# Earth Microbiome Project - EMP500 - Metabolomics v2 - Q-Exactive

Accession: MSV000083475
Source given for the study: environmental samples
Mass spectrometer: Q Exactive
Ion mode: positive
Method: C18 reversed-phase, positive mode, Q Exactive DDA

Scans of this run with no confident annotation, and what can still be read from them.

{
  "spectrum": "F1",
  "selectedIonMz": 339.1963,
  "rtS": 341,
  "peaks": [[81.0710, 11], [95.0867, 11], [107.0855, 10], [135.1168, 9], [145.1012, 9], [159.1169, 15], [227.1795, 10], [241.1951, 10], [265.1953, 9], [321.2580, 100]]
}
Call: Best ion formula, uncertain: C22H27O3+. This scan alone may not settle the call.

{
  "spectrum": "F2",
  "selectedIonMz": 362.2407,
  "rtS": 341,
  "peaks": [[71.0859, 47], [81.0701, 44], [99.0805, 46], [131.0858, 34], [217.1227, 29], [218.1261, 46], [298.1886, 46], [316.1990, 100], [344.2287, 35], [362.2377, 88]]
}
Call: Best ion formula, uncertain: C22H33O4+. What was isolated is the M+1 isotope of that ion.

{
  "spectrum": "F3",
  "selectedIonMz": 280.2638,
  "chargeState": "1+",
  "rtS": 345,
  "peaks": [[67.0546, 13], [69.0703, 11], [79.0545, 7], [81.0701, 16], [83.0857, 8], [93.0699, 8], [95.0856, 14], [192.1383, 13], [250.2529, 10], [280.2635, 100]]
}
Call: Tentatively the lipid SPB 18:2;O2 (C18H35NO2, [M+H-H2O]+).
Annotated peaks: 67.0546 = C5H7+; 69.0703 = C5H9+; 79.0545 = C6H7+; 81.0701 = C6H9+; 83.0857 = C6H11+; 93.0699 = C7H9+; 95.0856 = C7H11+; 250.2529 = C17H32N+ (CH2O lost); 280.2635 = C18H34NO+ (precursor)

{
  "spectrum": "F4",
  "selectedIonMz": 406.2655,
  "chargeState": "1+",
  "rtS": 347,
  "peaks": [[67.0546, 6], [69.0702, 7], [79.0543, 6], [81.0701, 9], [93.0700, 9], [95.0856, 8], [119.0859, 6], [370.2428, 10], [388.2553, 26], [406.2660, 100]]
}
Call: Neutral losses: H2O to 388.2553. Fragments with one fitting formula: 119.0859 C9H11+, 95.0856 C7H11+, 93.0700 C7H9+, 81.0701 C6H9+, 79.0543 C6H7+, 69.0702 C5H9+, 67.0546 C5H7+. No confident formula. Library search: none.

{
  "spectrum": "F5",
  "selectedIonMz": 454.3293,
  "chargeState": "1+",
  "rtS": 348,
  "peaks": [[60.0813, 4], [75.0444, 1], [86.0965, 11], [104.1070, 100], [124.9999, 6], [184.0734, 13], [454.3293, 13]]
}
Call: Likely the lipid LPC O-14:0 (C22H48NO6P, [M+H]+).
Annotated peaks: 60.0813 = C3H10N+; 86.0965 = C5H12N+; 104.1070 = C5H14NO+; 124.9999 = C2H6O4P+; 184.0734 = C5H15NO4P+; 454.3293 = C22H49NO6P+ (precursor)

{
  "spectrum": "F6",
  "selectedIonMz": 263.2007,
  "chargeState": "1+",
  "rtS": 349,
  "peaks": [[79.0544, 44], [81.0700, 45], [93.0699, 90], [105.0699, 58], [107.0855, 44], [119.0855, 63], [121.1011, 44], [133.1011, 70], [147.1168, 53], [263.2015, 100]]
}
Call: Likely the lipid FA 17:3;O (C17H28O3, [M+H-H2O]+).
Annotated peaks: 79.0544 = C6H7+; 81.0700 = C6H9+; 93.0699 = C7H9+; 105.0699 = C8H9+; 107.0855 = C8H11+; 119.0855 = C9H11+; 121.1011 = C9H13+; 147.1168 = C11H15+; 263.2015 = C17H27O2+ (precursor)

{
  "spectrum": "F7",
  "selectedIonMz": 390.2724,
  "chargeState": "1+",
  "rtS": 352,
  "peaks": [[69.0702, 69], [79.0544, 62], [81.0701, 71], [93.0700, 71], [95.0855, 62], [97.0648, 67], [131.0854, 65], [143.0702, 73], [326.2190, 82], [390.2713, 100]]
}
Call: Best ion formula, uncertain: C24H37O4+. What was isolated is the M+1 isotope of that ion.

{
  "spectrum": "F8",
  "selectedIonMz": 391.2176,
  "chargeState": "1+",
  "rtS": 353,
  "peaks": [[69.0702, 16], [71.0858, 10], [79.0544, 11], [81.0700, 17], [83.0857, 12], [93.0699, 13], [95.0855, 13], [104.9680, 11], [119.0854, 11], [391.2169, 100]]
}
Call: Fragments with one fitting formula: 119.0854 C9H11+, 95.0855 C7H11+, 93.0699 C7H9+, 83.0857 C6H11+, 81.0700 C6H9+, 79.0544 C6H7+, 71.0858 C5H11+, 69.0702 C5H9+. No confident formula. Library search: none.

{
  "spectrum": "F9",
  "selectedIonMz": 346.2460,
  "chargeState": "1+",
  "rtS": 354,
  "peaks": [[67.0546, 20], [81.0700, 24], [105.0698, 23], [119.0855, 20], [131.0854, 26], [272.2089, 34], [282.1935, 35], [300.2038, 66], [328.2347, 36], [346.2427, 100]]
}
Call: The ion is C22H33O3+. What was isolated is the M+1 isotope of that ion.

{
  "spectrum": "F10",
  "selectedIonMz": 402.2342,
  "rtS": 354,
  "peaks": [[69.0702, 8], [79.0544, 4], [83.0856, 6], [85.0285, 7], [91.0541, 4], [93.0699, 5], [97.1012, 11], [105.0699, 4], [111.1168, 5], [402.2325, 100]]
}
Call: Ranked ion formulas (unconfirmed): C16H36NO10+ (score 0.59, explains 92%). Under C16H36NO10+: assigned ions: 111.1168 C8H15+, 105.0699 C8H9+, 97.1012 C7H13+, 93.0699 C7H9+, 91.0541 C7H7+, 85.0285 C4H5O2+, 83.0856 C6H11+, 79.0544 C6H7+, 69.0702 C5H9+. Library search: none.

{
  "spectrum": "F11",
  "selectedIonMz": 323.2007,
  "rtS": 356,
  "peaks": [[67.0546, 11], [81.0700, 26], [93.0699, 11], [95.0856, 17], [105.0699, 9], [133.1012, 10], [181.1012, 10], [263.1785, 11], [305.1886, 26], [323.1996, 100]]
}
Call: The ion is C22H27O2+.
Annotated peaks: 67.0546 = C5H7+; 81.0700 = C6H9+; 93.0699 = C7H9+; 95.0856 = C7H11+; 105.0699 = C8H9+; 181.1012 = C14H13+; 263.1785 = C20H23+ (C2H4O2 lost); 323.1996 = C22H27O2+ (precursor)

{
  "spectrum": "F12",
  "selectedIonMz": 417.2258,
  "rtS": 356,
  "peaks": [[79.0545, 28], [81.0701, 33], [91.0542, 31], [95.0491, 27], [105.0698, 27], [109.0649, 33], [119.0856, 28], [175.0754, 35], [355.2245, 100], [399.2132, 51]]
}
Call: Fragments with one fitting formula: 119.0856 C9H11+, 109.0649 C7H9O+, 105.0698 C8H9+, 95.0491 C6H7O+, 91.0542 C7H7+, 81.0701 C6H9+, 79.0545 C6H7+. Possible markers: 91.0542 (benzyl or tropylium). Ranked ion formulas (unconfirmed): C17H38O9P+ (score 0.25, explains 92%). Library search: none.

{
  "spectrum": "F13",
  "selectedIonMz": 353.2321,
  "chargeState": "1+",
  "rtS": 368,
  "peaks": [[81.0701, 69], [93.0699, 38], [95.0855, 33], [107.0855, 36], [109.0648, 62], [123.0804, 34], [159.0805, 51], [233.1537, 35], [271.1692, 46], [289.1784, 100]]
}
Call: C20H33O5+; most likely C20H32O5 as [M+H]+. No structure assigned.
Annotated peaks: 81.0701 = C6H9+; 93.0699 = C7H9+; 95.0855 = C7H11+; 107.0855 = C8H11+; 109.0648 = C7H9O+; 123.0804 = C8H11O+; 159.0805 = C11H11O+; 233.1537 = C15H21O2+; 271.1692 = C18H23O2+ (C2H10O3 lost)

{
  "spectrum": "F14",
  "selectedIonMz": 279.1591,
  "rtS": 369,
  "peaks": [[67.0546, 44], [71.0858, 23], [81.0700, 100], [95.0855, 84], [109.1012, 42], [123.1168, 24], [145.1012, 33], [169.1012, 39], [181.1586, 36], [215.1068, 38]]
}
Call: C16H23O4+; most likely C16H22O4 as [M+H]+. No structure assigned. This scan alone may not settle the call.
Annotated peaks: 67.0546 = C5H7+; 71.0858 = C5H11+; 81.0700 = C6H9+; 95.0855 = C7H11+; 109.1012 = C8H13+; 123.1168 = C9H15+; 145.1012 = C11H13+; 169.1012 = C13H13+; 181.1586 = C12H21O+ (C4H2O3 lost); 215.1068 = C14H15O2+ (C2H8O2 lost)

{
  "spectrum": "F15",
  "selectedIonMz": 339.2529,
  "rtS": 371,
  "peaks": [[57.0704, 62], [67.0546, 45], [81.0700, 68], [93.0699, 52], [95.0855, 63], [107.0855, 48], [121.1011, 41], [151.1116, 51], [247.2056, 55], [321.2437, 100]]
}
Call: The ion is C20H35O4+.
Annotated peaks: 57.0704 = C4H9+; 67.0546 = C5H7+; 81.0700 = C6H9+; 93.0699 = C7H9+; 95.0855 = C7H11+; 107.0855 = C8H11+; 121.1011 = C9H13+; 151.1116 = C10H15O+; 247.2056 = C17H27O+ (C3H8O3 lost)
